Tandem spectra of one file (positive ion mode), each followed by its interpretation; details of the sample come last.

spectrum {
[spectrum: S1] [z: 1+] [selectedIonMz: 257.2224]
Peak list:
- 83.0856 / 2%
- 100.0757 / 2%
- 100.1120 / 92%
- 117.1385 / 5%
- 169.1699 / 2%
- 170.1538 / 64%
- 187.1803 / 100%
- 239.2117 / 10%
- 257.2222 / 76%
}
Mass differences fit H2O to 239.2117. C14H29N2O2+; most likely C14H28N2O2 as [M+H]+. No structure assigned. Confidence 0.99. Elutes at 5.6 min.
Structure candidates for C14H28N2O2 [M+H]+, most likely first: 0.30 N-[6-(butanoylamino)hexyl]butanamide, CCCC(=O)NCCCCCCNC(=O)CCC | 0.70 not listed

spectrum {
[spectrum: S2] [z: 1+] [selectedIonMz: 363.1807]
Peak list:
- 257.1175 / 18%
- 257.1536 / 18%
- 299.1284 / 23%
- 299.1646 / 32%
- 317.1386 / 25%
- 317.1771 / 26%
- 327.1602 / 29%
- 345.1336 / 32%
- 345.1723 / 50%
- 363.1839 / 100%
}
Mass differences fit 2 H2O to 327.1602, C2H6O to 317.1386, CH2O2 + H2O to 299.1646. Elutes at 5.8 min.

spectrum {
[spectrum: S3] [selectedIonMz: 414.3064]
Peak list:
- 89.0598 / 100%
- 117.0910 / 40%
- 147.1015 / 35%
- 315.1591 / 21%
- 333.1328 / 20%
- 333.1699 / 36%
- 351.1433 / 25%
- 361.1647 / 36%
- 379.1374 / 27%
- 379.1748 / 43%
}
C19H44NO8+; most likely C19H40O8 as [M+NH4]+. No structure assigned. Much of the strong signal is not assigned to this ion. Elutes at 5.9 min.

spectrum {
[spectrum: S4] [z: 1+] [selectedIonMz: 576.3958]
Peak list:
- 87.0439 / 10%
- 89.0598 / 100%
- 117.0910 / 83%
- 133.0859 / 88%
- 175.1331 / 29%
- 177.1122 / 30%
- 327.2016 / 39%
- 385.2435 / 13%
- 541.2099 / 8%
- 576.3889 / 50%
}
By mass alone: 133.0859 C6H13O3+, 117.0910 C6H13O2+, 89.0598 C4H9O2+. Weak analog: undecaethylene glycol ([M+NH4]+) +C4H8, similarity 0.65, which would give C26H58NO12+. Elutes at 5.9 min.

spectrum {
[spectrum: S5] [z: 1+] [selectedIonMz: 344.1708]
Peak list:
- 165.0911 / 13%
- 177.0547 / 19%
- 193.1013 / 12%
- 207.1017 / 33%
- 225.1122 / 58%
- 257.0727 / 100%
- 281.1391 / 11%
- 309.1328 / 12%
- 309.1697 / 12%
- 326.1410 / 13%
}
Mass differences fit H2O + NH3 to 309.1328. C16H26NO7+; most likely C16H22O7 as [M+NH4]+. No structure assigned. Confidence 0.99. Elutes at 5.9 min.

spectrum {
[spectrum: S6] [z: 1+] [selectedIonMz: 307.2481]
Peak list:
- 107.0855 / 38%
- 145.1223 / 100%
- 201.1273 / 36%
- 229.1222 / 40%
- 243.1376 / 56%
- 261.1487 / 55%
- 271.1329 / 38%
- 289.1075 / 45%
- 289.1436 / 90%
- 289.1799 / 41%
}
Best ion formula, uncertain: C16H35O5+. The call may need more than this one scan. Elutes at 6.1 min.

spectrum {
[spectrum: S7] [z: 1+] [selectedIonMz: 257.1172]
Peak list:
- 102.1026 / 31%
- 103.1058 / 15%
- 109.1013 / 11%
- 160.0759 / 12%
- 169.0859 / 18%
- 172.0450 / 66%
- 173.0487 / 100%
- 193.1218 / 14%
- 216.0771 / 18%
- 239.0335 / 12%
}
By mass alone: 109.1013 C8H13+, 102.1026 C4H12N3+. Elutes at 6.1 min.

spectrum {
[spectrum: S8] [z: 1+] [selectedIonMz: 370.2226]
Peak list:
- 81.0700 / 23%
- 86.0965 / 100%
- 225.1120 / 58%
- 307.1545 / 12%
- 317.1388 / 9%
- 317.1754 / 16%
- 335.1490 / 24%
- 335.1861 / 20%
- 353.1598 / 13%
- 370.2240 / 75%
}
Mass differences fit H2O + NH3 to 335.1861. Best ion formula, uncertain: C19H32NO6+. Confidence 0.69. Elutes at 6.4 min.

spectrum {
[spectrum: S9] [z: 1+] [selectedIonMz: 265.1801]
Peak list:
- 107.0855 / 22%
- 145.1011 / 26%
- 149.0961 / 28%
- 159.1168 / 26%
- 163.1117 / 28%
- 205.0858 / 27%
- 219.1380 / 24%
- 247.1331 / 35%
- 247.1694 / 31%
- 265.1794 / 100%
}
Mass differences fit H2O to 247.1694, C2H6O to 219.1380. The ion is C16H25O3+. Confidence 1.00. Elutes at 6.7 min.

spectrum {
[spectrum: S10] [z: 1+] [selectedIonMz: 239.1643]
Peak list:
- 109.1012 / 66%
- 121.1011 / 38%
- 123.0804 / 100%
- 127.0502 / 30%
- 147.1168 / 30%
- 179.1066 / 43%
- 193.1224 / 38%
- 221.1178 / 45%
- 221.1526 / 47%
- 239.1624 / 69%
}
Mass differences fit H2O to 221.1526, C2H6O to 193.1224. By mass alone: 123.0804 C8H11O+, 121.1011 C9H13+, 109.1012 C8H13+. Elutes at 6.8 min.

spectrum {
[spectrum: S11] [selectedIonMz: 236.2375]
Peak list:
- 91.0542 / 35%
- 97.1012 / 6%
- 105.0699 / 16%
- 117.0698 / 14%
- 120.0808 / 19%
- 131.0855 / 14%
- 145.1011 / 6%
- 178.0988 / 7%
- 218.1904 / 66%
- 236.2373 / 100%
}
Assigned ions: 105.0699 C8H9+, 97.1012 C7H13+, 91.0542 C7H7+. Best ion formula, uncertain: C16H30N+. Elutes at 6.9 min.

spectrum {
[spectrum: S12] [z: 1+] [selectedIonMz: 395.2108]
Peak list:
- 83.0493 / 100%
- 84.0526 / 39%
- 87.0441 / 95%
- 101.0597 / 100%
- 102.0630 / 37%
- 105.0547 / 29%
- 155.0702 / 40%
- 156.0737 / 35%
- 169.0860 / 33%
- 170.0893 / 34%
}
C17H32NO9+; most likely C17H28O9 as [M+NH4]+. No structure assigned. What was isolated is the M+1 isotope of that ion. Confidence 0.84. Elutes at 6.9 min.

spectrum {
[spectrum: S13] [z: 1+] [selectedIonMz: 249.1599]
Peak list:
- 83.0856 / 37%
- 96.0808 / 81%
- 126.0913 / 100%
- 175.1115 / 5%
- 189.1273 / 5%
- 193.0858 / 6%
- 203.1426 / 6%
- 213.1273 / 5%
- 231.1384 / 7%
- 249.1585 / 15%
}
Fragment formulas: 126.0913 C7H12NO+, 96.0808 C6H10N+. Best ion formula, uncertain: C14H21N2O2+. Confidence 0.65. Elutes at 7.0 min.

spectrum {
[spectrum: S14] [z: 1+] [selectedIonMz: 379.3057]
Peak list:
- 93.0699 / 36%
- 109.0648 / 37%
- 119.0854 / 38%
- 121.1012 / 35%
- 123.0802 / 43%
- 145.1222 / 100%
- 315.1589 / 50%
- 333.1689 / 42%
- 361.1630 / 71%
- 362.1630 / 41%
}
Best ion formula, uncertain: C20H43O6+. The call may need more than this one scan. Confidence 0.72. Elutes at 7.2 min.

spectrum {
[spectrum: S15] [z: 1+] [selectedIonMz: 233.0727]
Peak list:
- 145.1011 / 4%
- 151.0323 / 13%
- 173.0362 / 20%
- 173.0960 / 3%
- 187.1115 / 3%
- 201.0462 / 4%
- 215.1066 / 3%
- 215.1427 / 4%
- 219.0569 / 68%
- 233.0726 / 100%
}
[M+H]+ of C13H13O2P; best candidate, uncertain: [methoxy(phenyl)phosphoryl]benzene, COP(=O)(c1ccccc1)c1ccccc1. Confidence 0.63. Elutes at 7.2 min.
Structure candidates for C13H13O2P [M+H]+, most likely first: 0.63 [methoxy(phenyl)phosphoryl]benzene, COP(=O)(c1ccccc1)c1ccccc1 | 0.37 not listed

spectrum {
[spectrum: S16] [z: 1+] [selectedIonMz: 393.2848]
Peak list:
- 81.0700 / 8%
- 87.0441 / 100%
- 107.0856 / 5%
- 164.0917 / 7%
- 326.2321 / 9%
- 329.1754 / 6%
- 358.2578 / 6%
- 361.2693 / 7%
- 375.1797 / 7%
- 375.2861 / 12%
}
By mass alone: 164.0917 C6H14NO4+, 87.0441 C4H7O2+, 81.0700 C6H9+. Candidate ion formulas, none certain: C20H41O7+ (46% of fragment height). Elutes at 7.3 min.

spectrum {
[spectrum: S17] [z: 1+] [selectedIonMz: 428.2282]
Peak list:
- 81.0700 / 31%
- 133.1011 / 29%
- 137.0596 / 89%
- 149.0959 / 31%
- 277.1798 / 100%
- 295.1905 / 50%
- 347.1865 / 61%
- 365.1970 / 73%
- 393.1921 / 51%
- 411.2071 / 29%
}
Fragment formulas: 277.1798 C17H25O3+, 137.0596 C8H9O2+. Best ion formula, uncertain: C21H34NO8+. Confidence 0.61. Elutes at 7.3 min.

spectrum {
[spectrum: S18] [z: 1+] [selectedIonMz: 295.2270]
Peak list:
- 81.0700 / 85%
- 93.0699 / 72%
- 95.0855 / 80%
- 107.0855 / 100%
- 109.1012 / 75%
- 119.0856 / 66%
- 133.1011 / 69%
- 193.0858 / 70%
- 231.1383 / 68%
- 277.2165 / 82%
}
Mass differences fit H2O to 277.2165. Fragment formulas: 107.0855 C8H11+, 81.0700 C6H9+. C18H31O3+; most likely C18H30O3 as [M+H]+. No structure assigned. Confidence 0.84. Elutes at 7.5 min.

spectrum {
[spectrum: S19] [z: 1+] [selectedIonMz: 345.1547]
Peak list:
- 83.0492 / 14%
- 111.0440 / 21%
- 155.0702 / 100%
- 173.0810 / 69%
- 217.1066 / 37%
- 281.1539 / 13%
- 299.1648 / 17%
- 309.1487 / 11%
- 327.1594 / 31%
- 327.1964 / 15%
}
Possibly a dimer of the ion at 173.0810. By mass alone: 173.0810 C8H13O4+, 155.0702 C8H11O3+, 111.0440 C6H7O2+. Candidate ion formulas, none certain: C16H25O8+ (60% of fragment height). Elutes at 7.6 min.

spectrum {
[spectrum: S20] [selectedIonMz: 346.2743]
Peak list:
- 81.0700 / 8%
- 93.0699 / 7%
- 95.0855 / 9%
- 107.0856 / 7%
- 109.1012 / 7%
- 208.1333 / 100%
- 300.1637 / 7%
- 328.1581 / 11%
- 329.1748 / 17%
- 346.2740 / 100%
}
Best ion formula, uncertain: C22H36NO2+. The call may need more than this one scan. Confidence 0.66. Elutes at 7.6 min.

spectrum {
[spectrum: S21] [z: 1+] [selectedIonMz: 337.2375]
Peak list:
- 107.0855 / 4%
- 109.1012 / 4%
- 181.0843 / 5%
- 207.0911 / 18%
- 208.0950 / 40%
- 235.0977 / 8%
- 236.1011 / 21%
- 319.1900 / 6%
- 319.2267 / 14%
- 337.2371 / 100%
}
Mass differences fit H2O to 319.2267. Fragments: 319.2267 C20H31O3+, 109.1012 C8H13+, 107.0855 C8H11+. The ion is C20H33O4+. Elutes at 7.6 min.

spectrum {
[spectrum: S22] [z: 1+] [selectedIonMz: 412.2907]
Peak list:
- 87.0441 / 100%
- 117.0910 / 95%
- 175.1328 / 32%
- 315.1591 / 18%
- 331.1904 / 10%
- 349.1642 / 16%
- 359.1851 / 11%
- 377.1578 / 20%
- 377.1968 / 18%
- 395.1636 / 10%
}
C19H42NO8+; most likely C19H38O8 as [M+NH4]+. No structure assigned. This scan alone may not settle the call. Confidence 0.90. Elutes at 7.7 min.
Structure candidates for C19H38O8 [M+NH4]+, most likely first: 0.13 CC(O)COC(C)COC(C)COC(C)COC(C)COC(C)COC=O (in silico) | 0.05 CC(COC(C)COC(C)COC(C)COC(C)COC(C)CO)OC=O (in silico) | 0.82 not listed

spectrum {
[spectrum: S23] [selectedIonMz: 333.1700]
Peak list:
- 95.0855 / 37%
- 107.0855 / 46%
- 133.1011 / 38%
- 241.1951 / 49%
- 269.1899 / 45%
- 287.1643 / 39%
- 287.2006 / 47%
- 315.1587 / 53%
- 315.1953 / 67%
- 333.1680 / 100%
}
Mass differences fit H2O to 315.1587, CH2O2 to 287.1643. The ion is C19H25O5+. This scan alone may not settle the call. Confidence 0.97. Elutes at 7.8 min.

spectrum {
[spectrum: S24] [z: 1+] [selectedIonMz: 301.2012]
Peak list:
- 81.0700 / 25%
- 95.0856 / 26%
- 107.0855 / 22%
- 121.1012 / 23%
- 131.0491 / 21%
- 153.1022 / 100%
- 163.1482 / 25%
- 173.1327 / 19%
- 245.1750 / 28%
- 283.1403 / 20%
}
Best ion formula, uncertain: C16H29O5+. This ion alone may not settle the call. Confidence 0.78. Elutes at 7.9 min.

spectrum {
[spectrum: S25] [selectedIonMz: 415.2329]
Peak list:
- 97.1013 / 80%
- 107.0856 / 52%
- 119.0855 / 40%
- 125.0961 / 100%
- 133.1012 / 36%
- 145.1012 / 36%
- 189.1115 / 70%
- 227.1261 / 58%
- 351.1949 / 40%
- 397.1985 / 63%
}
Fragments: 189.1115 C9H17O4+, 125.0961 C8H13O+, 97.1013 C7H13+. Best ion formula, uncertain: C21H35O8+. Confidence 0.58. Elutes at 8.0 min.

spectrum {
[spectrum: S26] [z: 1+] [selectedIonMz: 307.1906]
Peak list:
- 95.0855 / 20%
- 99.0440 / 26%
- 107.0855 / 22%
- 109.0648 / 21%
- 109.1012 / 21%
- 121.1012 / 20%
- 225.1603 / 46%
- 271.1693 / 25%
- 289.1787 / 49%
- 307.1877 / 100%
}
Mass differences fit H2O to 289.1787, 2 H2O to 271.1693. By mass alone: 109.1012 C8H13+, 107.0855 C8H11+, 99.0440 C5H7O2+. Elutes at 8.0 min.

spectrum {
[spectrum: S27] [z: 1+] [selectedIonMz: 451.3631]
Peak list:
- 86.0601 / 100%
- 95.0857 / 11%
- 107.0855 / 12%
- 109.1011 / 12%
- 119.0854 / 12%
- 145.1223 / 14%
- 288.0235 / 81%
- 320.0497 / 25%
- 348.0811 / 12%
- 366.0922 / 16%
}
By mass alone: 145.1223 C8H17O2+, 107.0855 C8H11+, 86.0601 C4H8NO+. Elutes at 8.2 min.

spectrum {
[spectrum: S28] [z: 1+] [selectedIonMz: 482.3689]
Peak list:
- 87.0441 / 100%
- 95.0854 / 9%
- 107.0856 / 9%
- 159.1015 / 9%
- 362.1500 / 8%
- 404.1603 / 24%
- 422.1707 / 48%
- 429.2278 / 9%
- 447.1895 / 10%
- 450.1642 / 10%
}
By mass alone: 159.1015 C8H15O3+, 107.0856 C8H11+, 87.0441 C4H7O2+. Elutes at 8.3 min.

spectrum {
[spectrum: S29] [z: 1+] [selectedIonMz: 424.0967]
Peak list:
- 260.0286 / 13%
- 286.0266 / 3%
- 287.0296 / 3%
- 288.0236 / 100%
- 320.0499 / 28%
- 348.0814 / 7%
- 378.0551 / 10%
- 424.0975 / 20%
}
Candidate ion formulas, none certain: C15H19N3NaO10+ (91% of fragment height). Elutes at 8.5 min.

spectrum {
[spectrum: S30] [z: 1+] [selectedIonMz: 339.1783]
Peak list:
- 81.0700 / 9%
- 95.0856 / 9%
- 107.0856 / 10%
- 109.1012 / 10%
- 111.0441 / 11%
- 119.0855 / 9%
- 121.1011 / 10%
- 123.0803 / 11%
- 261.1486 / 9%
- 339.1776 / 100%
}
C16H28NaO6+; most likely C16H28O6 as [M+Na]+. No structure assigned. This ion alone may not settle the call. Confidence 0.88. Elutes at 8.6 min.

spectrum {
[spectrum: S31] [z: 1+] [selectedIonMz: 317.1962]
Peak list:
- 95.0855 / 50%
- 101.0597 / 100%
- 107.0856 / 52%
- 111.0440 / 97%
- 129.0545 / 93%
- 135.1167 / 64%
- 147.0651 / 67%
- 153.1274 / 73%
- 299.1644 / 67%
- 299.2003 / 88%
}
C16H29O6+; most likely C16H28O6 as [M+H]+. No structure assigned. Confidence 0.77. Elutes at 8.6 min.

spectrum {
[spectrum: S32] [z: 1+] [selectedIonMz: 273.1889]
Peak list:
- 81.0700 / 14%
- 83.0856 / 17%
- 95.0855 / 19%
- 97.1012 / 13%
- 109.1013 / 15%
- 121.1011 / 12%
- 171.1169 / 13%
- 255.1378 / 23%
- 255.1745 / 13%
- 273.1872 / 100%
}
By mass alone: 109.1013 C8H13+, 95.0855 C7H11+, 83.0856 C6H11+. Elutes at 8.9 min.

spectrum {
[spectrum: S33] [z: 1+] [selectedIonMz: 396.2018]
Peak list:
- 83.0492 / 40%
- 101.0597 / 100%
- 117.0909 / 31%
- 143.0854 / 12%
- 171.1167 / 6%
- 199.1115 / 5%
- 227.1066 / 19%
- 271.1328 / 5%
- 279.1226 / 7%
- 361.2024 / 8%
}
Best ion formula, uncertain: C20H30NO7+. The call may need more than this one scan. Confidence 0.57. Elutes at 8.9 min.

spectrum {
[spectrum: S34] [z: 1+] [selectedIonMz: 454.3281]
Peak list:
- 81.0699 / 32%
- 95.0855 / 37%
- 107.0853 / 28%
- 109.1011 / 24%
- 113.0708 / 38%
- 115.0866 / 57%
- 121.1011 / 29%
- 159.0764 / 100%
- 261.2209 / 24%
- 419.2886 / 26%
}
By mass alone: 159.0764 C6H11N2O3+, 115.0866 C5H11N2O+, 113.0708 C5H9N2O+. Candidate ion formulas, none certain: C24H44N3O5+ (91% of fragment height). Top candidate: [M+H]+ of C24H43N3O5. Elutes at 9.0 min.

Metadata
Source given for the study: intertidal stromatolite eubacteria ensemble
MS platform: Q Exactive
Run details: site: S2; material: pool water (dissolved organic matter); extract: methanol (100%); setting: stromatolite barrage pool; method: C18 reverse phase, positive ESI, Q Exactive
Dataset: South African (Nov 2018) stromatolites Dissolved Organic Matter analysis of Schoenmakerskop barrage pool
